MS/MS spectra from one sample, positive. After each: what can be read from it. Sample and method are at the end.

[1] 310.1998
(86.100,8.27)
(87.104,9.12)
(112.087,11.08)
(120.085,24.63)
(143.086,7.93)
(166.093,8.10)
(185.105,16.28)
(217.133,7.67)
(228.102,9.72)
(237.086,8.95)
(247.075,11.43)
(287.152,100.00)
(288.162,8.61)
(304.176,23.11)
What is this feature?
Tentative composition C17H28NO4+. Some main peaks are unassigned, so the spectrum may be mixed. It comes off at 233 s.

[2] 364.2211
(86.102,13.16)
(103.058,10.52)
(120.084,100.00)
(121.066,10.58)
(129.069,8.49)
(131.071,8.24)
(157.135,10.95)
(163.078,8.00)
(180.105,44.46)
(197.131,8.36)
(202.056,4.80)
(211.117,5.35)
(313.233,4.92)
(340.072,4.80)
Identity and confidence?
Tentative composition C19H30N3O4+. Some main peaks are unassigned, so the spectrum may be mixed. It comes off at 240 s.

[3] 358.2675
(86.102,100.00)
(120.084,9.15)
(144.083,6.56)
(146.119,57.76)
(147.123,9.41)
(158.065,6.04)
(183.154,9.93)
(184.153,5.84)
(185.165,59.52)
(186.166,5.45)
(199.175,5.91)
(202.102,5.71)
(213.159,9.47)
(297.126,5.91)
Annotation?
Tentative composition C18H36N3O4+. This scan alone may not settle the call. It comes off at 241 s.

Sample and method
Organism or sample type: Mus musculus
MS platform: maXis 4G
Treatment: taurocholic acid gavage
Material: stomach
Extract: methanol-water (7:3)
Project: Bile acids gavage experiment
Keywords: bile acids, mice
